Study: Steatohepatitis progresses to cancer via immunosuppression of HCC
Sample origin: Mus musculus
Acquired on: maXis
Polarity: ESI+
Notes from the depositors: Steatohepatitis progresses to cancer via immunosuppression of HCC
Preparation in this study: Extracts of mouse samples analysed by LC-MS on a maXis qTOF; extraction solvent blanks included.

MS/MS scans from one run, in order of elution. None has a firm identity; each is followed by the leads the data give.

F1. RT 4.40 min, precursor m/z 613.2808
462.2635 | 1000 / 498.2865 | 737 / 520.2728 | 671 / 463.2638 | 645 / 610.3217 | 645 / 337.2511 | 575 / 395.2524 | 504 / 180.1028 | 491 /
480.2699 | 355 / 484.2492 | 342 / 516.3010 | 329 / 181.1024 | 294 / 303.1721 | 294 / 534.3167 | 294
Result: Ion formula probably C26H49N2O10S2+.
Peak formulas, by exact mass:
181.1024 = C11H17S+
498.2865 = C23H48NO6S2+
520.2728 = C25H46NO6S2+

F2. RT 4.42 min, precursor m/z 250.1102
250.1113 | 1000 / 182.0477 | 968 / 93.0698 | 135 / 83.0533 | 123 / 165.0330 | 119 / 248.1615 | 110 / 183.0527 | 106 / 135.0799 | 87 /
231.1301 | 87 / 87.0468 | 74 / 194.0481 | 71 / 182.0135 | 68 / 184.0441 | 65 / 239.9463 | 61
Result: [M+H]+ of C11H15N5S; best candidate, uncertain: N-(3-methylbut-2-enyl)-2-methylsulfanyl-7H-purin-6-amine, CSc1nc(NCC=C(C)C)c2[nH]cnc2n1. This scan alone may not settle the call.
Peak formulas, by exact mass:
93.0698 = C7H9+
182.0477 = C6H8N5S+
194.0481 = C7H8N5S+
250.1113 = C11H16N5S+ (precursor)
Structure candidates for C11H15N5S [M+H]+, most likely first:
0.54 N-(3-methylbut-2-enyl)-2-methylsulfanyl-7H-purin-6-amine, CSc1nc(NCC=C(C)C)c2[nH]cnc2n1
0.46 none of these

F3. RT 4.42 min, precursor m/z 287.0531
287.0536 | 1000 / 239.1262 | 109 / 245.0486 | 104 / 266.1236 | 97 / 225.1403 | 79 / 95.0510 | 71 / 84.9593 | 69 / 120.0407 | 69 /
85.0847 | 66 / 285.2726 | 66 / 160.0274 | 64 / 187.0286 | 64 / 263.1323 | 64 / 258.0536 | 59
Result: Composition C15H11O6+; not identified further. This scan alone may not settle the call.

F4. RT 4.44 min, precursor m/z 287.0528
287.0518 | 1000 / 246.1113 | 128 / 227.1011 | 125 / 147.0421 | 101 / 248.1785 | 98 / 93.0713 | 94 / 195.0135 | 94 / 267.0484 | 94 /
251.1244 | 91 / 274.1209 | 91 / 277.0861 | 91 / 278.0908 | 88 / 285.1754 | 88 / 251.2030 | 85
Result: Composition C15H11O6+; not identified further. This scan alone may not settle the call.

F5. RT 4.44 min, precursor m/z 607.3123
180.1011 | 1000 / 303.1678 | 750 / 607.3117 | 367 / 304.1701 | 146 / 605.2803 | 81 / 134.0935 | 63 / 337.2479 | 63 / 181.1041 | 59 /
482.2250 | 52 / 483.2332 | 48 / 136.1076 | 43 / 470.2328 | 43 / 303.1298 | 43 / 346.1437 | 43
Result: Likely formula C33H42N4O7 ([M+H]+, ion C33H43N4O7+). Likely class: Tetrapyrroles and derivatives.
Peak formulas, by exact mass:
136.1076 = C4H14N3O2+
180.1011 = C10H14NO2+
303.1298 = C11H19N4O6+
303.1678 = C17H23N2O3+
337.2479 = C19H33N2O3+
346.1437 = C22H20NO3+
470.2328 = C30H32NO4+
482.2250 = C26H32N3O6+
483.2332 = C28H35O7+
607.3117 = C33H43N4O7+ (precursor)

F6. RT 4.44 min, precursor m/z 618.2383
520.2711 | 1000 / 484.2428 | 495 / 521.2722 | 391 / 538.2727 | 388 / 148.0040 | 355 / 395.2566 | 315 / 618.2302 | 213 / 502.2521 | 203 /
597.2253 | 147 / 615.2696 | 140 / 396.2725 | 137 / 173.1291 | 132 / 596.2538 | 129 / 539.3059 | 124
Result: Ion formula probably C26H45NNaO10S2+. This scan alone may not settle the call.
Peak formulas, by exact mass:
148.0040 = C2H7NNaO3S+
520.2711 = C26H43NNaO6S+
618.2302 = C26H45NNaO10S2+ (precursor)

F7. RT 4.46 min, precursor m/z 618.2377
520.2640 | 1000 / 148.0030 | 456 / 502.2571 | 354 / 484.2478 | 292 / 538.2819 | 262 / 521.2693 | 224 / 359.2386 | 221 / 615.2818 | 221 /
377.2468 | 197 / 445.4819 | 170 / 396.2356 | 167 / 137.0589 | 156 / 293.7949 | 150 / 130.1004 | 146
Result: Ion formula probably C26H45NNaO10S2+. Likely class: Steroids and steroid derivatives.
Peak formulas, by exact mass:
137.0589 = C8H9O2+
538.2819 = C26H45NNaO7S+

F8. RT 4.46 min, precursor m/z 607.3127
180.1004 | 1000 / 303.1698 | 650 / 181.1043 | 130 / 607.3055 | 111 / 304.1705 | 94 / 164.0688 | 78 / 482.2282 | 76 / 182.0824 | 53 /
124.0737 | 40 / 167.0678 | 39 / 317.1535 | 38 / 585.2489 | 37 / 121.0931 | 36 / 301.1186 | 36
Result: Likely formula C33H42N4O7 ([M+H]+, ion C33H43N4O7+). Likely class: Tetrapyrroles and derivatives.
Peak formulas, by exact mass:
180.1004 = C10H14NO2+
303.1698 = C17H23N2O3+
607.3055 = C33H43N4O7+ (precursor)

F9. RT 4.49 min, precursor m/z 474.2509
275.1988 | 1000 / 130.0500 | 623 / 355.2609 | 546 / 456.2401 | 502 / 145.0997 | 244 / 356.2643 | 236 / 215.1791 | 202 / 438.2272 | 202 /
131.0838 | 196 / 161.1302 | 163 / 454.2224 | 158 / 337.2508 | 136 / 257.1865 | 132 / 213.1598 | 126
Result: Likely formula C23H39NO7S ([M+H]+, ion C23H40NO7S+). Likely class: Carboxylic acids and derivatives.
Peak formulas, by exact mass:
130.0500 = C5H8NO3+
131.0838 = C10H11+
145.0997 = C11H13+
215.1791 = C16H23+
275.1988 = C18H27O2+
438.2272 = C23H36NO5S+
456.2401 = C23H38NO6S+

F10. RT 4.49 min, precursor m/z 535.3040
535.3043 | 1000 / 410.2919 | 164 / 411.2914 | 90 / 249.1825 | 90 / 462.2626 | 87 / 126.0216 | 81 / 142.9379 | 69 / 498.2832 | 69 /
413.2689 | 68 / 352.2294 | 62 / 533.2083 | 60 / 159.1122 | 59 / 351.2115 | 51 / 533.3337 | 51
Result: Likely formula C25H46N2O8S ([M+H]+, ion C25H47N2O8S+). This scan alone may not settle the call.
Peak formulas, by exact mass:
126.0216 = C2H8NO3S+
159.1122 = C7H15N2O2+
249.1825 = C16H25O2+
351.2115 = C15H31N2O7+
410.2919 = C20H44NO5S+
535.3043 = C25H47N2O8S+ (precursor)
Structure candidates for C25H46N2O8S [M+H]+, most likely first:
0.15 C[N+](C)(C)CC(CC(=O)[O-])OC(=O)CCCCCCCC=CCCCCCC(=O)NCCS(=O)(=O)O (in silico)
0.85 none of these

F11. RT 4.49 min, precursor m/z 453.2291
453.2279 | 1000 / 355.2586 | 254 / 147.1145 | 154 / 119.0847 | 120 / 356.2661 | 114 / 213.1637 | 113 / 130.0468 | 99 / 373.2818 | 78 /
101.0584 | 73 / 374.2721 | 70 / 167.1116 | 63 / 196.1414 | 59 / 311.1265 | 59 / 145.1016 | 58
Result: Small ions: 145.1016 C11H13+, 119.0847 C9H11+. Formula: undetermined. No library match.

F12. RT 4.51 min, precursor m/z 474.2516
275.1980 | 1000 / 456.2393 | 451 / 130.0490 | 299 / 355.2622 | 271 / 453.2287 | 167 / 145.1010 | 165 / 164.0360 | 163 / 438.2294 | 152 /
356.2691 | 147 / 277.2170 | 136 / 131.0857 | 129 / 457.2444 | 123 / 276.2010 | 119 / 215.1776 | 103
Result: Likely formula C23H39NO7S ([M+H]+, ion C23H40NO7S+). Likely class: Carboxylic acids and derivatives.
Peak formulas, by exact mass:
130.0490 = C5H8NO3+
131.0857 = C10H11+
145.1010 = C11H13+
164.0360 = C5H10NO3S+
215.1776 = C16H23+
275.1980 = C18H27O2+
355.2622 = C21H39O2S+
438.2294 = C23H36NO5S+
456.2393 = C23H38NO6S+

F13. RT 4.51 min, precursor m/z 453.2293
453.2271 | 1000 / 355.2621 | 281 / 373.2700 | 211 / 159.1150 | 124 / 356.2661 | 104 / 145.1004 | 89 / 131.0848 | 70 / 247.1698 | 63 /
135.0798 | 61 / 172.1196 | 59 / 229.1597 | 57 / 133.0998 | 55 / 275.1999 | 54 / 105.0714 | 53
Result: Precursor loses SO3 to 373.2700. Small ions: 145.1004 C11H13+, 131.0848 C10H11+. Formula: undetermined. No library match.

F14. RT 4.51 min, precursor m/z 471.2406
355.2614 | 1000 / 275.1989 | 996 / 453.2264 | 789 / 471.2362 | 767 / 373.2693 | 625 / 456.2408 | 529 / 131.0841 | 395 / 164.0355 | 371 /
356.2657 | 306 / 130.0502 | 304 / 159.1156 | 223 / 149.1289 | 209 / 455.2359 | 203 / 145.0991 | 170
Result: Composition C24H39O7S+; not identified further. Likely class: Steroids and steroid derivatives. This scan alone may not settle the call.
Peak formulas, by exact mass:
131.0841 = C10H11+
159.1156 = C12H15+
275.1989 = C18H27O2+
373.2693 = C24H37O3+
453.2264 = C24H37O6S+
471.2362 = C24H39O7S+ (precursor)

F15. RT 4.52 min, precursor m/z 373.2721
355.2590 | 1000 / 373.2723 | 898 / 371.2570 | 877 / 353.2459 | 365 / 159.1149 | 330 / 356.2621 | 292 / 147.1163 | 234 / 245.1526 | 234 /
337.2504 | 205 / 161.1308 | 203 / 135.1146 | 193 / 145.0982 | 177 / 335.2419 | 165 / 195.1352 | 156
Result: Ion formula probably C24H37O3+.
